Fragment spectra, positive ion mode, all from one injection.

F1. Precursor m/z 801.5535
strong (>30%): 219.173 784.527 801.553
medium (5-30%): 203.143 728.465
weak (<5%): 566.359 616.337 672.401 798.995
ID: Tentatively Irganox 3114, CC(C)(C)c1cc(Cn2c(=O)n(Cc3cc(C(C)(C)C)c(O)c(C(C)(C)C)c3)c(=O)n(Cc3cc(C(C)(C)C)c(O)c(C(C)(C)C)c3)c2=O)cc(C(C)(C)C)c1O (C48H69N3O6, [M+NH4]+). Likely class: Benzene and substituted derivatives. Elutes at 334 s.
Candidates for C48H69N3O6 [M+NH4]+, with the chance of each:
  Irganox 3114, CC(C)(C)c1cc(Cn2c(=O)n(Cc3cc(C(C)(C)C)c(O)c(C(C)(C)C)c3)c(=O)n(Cc3cc(C(C)(C)C)c(O)c(C(C)(C)C)c3)c2=O)cc(C(C)(C)C)c1O (0.66)
  not listed (0.34)
Peak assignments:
  m/z 203.143 C14H19O+
  m/z 219.173 C15H23O+
  m/z 728.465 C44H62N3O6+ loss of C4H11N
  m/z 784.527 C48H70N3O6+ loss of NH3
  m/z 801.553 C48H73N4O6+ precursor

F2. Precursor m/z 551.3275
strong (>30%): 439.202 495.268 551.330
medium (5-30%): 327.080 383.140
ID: Tentatively bis(2,4-ditert-butylphenyl) phenyl phosphate, CC(C)(C)c1ccc(OP(=O)(Oc2ccccc2)Oc2ccc(C(C)(C)C)cc2C(C)(C)C)c(C(C)(C)C)c1 (C34H47O4P, [M+H]+). Likely class: Organic phosphoric acids and derivatives. Elutes at 337 s.
Candidates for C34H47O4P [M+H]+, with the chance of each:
  bis(2,4-ditert-butylphenyl) phenyl phosphate, CC(C)(C)c1ccc(OP(=O)(Oc2ccccc2)Oc2ccc(C(C)(C)C)cc2C(C)(C)C)c(C(C)(C)C)c1 (0.55)
  not listed (0.45)
Peak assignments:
  m/z 383.140 C22H24O4P+
  m/z 439.202 C26H32O4P+
  m/z 551.330 C34H48O4P+ precursor

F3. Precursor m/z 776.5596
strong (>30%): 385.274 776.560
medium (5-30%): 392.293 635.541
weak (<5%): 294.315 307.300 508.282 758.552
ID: A weak lead: PE O-40:7, C45H78NO7P, [M+H]+. Elutes at 426 s.
Peak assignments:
  m/z 294.315 C20H40N+
  m/z 385.274 C25H37O3+
  m/z 508.282 C27H43NO6P+
  m/z 635.541 C43H71O3+
  m/z 776.560 C45H79NO7P+ precursor

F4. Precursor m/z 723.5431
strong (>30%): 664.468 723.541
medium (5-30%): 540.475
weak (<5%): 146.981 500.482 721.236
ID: A weak lead: SM 34:2;O2, C39H77N2O6P, [M+Na]+. Elutes at 314 s.
Peak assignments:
  m/z 664.468 C36H68NNaO6P+ loss of C3H9N
  m/z 723.541 C39H77N2NaO6P+ precursor

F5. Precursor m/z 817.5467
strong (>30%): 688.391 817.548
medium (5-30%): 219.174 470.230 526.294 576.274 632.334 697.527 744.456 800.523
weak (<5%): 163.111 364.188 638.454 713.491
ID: Ion formula probably C48H73N4O7+. This scan alone may not settle the call. Elutes at 303 s.
Peak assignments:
  m/z 163.111 C11H15O+
  m/z 219.174 C15H23O+
  m/z 526.294 C34H40NO4+
  m/z 632.334 C36H46N3O7+
  m/z 688.391 C40H54N3O7+
  m/z 744.456 C44H62N3O7+ loss of C4H11N
  m/z 817.548 C48H73N4O7+ precursor

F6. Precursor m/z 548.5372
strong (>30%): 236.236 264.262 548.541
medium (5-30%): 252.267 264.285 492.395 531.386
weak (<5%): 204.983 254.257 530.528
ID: A weak lead: Cer 36:1;O2, C36H71NO3, [M+H-H2O]+. Elutes at 447 s.

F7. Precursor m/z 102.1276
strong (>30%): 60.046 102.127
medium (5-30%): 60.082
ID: Ion formula probably C6H16N+. Much of the strong signal is not assigned to this ion. Elutes at 296 s.

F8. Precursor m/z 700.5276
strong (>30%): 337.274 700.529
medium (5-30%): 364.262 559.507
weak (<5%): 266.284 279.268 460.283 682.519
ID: A weak lead: PE O-34:3, C39H74NO7P, [M+H]+. Elutes at 403 s.
Peak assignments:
  m/z 279.268 C19H35O+
  m/z 337.274 C21H37O3+
  m/z 460.283 C23H43NO6P+
  m/z 559.507 C37H67O3+
  m/z 700.529 C39H75NO7P+ precursor

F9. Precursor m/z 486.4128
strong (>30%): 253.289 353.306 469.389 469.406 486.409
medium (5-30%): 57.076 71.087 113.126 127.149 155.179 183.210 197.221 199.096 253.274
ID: Fragments with one fitting formula: 155.179 C11H23+. Elutes at 347 s.

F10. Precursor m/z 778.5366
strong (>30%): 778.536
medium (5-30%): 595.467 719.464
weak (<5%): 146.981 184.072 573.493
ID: Ion formula probably C42H78NNaO8P+. Elutes at 345 s.
Peak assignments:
  m/z 146.981 C2H5NaO4P+
  m/z 719.464 C39H69NaO8P+ loss of C3H9N
  m/z 778.536 C42H78NNaO8P+ precursor

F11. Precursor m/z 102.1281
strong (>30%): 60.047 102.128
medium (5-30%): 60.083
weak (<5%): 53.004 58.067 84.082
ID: Ion formula probably C6H16N+. Elutes at 418 s.

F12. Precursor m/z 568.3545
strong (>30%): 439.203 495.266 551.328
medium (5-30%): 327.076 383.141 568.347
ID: Likely formula C34H47O4P ([M+NH4]+, ion C34H51NO4P+). Elutes at 338 s.
Candidates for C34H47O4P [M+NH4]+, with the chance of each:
  bis(2,4-ditert-butylphenyl) phenyl phosphate, CC(C)(C)c1ccc(OP(=O)(Oc2ccccc2)Oc2ccc(C(C)(C)C)cc2C(C)(C)C)c(C(C)(C)C)c1 (0.22)
  CC(C)(C)c1ccc(OP(=O)(Oc2ccc(C(C)(C)C)cc2)Oc2ccc(C(C)(C)C)cc2C(C)(C)C)cc1 (in silico) (0.12)
  not listed (0.66)
Peak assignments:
  m/z 327.076 C18H16O4P+
  m/z 383.141 C22H24O4P+
  m/z 439.203 C26H32O4P+
  m/z 495.266 C30H40O4P+ loss of C4H11N
  m/z 551.328 C34H48O4P+ loss of NH3
  m/z 568.347 C34H51NO4P+ precursor

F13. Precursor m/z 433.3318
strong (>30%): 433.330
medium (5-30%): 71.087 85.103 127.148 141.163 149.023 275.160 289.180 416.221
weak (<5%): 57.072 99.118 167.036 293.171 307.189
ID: Likely formula C27H44O4 ([M+H]+, ion C27H45O4+). Likely class: Benzene and substituted derivatives. This scan alone may not settle the call. Elutes at 302 s.
Candidates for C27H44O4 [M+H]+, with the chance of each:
  2-O-decyl 1-O-nonyl benzene-1,2-dicarboxylate, CCCCCCCCCCOC(=O)c1ccccc1C(=O)OCCCCCCCCC (0.13)
  not listed (0.87)
Peak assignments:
  m/z 127.148 C9H19+
  m/z 141.163 C10H21+
  m/z 149.023 C8H5O3+
  m/z 289.180 C18H25O3+
  m/z 307.189 C18H27O4+
  m/z 433.330 C27H45O4+ precursor

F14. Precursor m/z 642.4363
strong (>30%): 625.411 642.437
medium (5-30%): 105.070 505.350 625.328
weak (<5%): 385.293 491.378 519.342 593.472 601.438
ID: Ion formula probably C38H60NO7+. Elutes at 298 s.
Candidates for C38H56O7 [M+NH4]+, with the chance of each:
  CCCCCCCCCCCCCCCC(=O)OCC(O)C1OC(c2ccc(C)cc2)OC2COC(c3ccc(C)cc3)OC21 (in silico) (0.10)
  not listed (0.90)
Peak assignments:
  m/z 105.070 C8H9+
  m/z 385.293 C22H41O5+
  m/z 505.350 C30H49O6+
  m/z 625.411 C38H57O7+ loss of NH3
  m/z 642.437 C38H60NO7+ precursor

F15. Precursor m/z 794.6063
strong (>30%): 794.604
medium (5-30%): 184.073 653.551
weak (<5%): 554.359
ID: Likely formula C46H84NO7P ([M+H]+, ion C46H85NO7P+). Likely class: Glycerophospholipids. Elutes at 420 s.
Peak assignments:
  m/z 184.073 C5H15NO4P+
  m/z 653.551 C43H73O4+
  m/z 794.604 C46H85NO7P+ precursor

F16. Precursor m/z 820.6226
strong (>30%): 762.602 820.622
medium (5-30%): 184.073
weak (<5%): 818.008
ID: Ion formula probably C48H87NO7P+. Elutes at 427 s.

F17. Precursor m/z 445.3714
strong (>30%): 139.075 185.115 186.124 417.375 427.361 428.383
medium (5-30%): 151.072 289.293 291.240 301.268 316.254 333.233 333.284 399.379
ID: Losses from the precursor: H2O to 427.361, CO to 417.375. Elutes at 345 s.

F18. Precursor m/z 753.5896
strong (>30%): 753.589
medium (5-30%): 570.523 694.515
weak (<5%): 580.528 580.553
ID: Ion formula probably C41H83N2NaO6P+. Likely class: Sphingolipids. Elutes at 391 s.
Peak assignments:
  m/z 694.515 C38H74NNaO6P+ loss of C3H9N
  m/z 753.589 C41H83N2NaO6P+ precursor

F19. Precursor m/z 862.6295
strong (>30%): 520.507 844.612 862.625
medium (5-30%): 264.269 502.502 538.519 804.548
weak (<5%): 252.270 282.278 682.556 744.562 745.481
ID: A weak lead: Hex2Cer 34:1;O2, C46H87NO13, [M+H]+. Elutes at 355 s.
Peak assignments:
  m/z 264.269 C18H34N+
  m/z 520.507 C34H66NO2+
  m/z 538.519 C34H68NO3+
  m/z 804.548 C42H78NO13+ loss of C4H10
  m/z 844.612 C46H86NO12+ loss of H2O
  m/z 862.625 C46H88NO13+ precursor

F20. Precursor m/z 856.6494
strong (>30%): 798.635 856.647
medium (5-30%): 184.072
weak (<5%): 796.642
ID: Ion formula probably C45H92N3NaO8P+. This ion alone may not settle the call. Elutes at 443 s.
Peak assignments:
  m/z 798.635 C44H90NNaO7P+ loss of CH2N2O
  m/z 856.647 C45H92N3NaO8P+ precursor

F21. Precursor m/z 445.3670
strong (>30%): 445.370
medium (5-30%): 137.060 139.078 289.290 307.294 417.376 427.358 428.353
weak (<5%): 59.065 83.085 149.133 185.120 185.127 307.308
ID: Fragments with one fitting formula: 137.060 C8H9O2+, 83.085 C6H11+. Elutes at 302 s.

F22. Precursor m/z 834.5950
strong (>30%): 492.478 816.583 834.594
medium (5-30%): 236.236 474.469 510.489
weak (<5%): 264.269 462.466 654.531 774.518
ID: A weak lead: Hex2Cer 32:1;O2, C44H83NO13, [M+H]+. Elutes at 310 s.
Peak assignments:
  m/z 236.236 C16H30N+
  m/z 264.269 C18H34N+
  m/z 492.478 C32H62NO2+
  m/z 510.489 C32H64NO3+
  m/z 816.583 C44H82NO12+ loss of H2O
  m/z 834.594 C44H84NO13+ precursor

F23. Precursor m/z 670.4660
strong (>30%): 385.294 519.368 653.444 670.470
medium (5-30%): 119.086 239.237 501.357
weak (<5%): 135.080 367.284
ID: Ion formula probably C40H64NO7+. Elutes at 305 s.
Peak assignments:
  m/z 119.086 C9H11+
  m/z 239.237 C16H31O+
  m/z 367.284 C22H39O4+
  m/z 385.294 C22H41O5+
  m/z 501.357 C31H49O5+
  m/z 519.368 C31H51O6+
  m/z 670.470 C40H64NO7+ precursor

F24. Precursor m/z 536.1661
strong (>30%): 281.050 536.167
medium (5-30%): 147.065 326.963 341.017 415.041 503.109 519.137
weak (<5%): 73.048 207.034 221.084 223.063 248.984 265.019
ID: Reads as siloxane background ion. Elutes at 411 s.

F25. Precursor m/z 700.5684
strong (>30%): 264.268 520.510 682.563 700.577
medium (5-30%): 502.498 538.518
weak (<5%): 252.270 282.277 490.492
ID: Ion formula probably C40H78NO8+. This scan alone may not settle the call. Elutes at 370 s.
Peak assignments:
  m/z 264.268 C18H34N+
  m/z 502.498 C34H64NO+
  m/z 520.510 C34H66NO2+
  m/z 538.518 C34H68NO3+
  m/z 682.563 C40H76NO7+ loss of H2O
  m/z 700.577 C40H78NO8+ precursor

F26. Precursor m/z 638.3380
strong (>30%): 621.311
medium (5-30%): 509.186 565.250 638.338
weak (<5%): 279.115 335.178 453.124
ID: Ion formula probably C33H54NO7P2+. Elutes at 296 s.
Candidates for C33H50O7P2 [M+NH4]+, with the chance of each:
  CC(C)(C)c1ccc(OP2OCC3(CO2)COP(=O)(Oc2ccc(C(C)(C)C)cc2C(C)(C)C)OC3)c(C(C)(C)C)c1 (0.39)
  not listed (0.61)
Peak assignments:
  m/z 453.124 C21H27O7P2+
  m/z 509.186 C25H35O7P2+
  m/z 621.311 C33H51O7P2+ loss of NH3
  m/z 638.338 C33H54NO7P2+ precursor

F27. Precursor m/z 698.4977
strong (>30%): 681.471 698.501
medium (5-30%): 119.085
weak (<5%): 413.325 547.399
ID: Ion formula probably C42H68NO7+. Elutes at 368 s.
Candidates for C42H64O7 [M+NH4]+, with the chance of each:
  CCCCCCCCCCCCCCCCCC(=O)OCC(O)C1OC(c2ccc(C)c(C)c2)OC2COC(c3ccc(C)c(C)c3)OC21 (0.14)
  not listed (0.86)
Peak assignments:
  m/z 119.085 C9H11+
  m/z 681.471 C42H65O7+ loss of NH3
  m/z 698.501 C42H68NO7+ precursor

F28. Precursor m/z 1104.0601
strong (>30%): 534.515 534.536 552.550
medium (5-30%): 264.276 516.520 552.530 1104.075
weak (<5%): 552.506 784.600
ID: Ion formula probably C70H139N2O6+. This scan alone may not settle the call. Much of the strong signal is not assigned to this ion. Elutes at 431 s.

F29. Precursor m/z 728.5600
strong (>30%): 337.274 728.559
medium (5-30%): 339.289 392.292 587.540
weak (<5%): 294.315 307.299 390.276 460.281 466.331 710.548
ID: A weak lead: PE O-36:3, C41H78NO7P, [M+H]+. Elutes at 434 s.
Peak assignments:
  m/z 337.274 C21H37O3+
  m/z 339.289 C21H39O3+
  m/z 460.281 C23H43NO6P+
  m/z 587.540 C39H71O3+
  m/z 710.548 C41H77NO6P+ loss of H2O
  m/z 728.559 C41H79NO7P+ precursor

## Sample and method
Species named by the depositors: Homo sapiens
Clinical group: Pre-diabetic
Method: reversed-phase LC-MS QTOF positive mode
Neuropathy: no neuropathy
Dataset: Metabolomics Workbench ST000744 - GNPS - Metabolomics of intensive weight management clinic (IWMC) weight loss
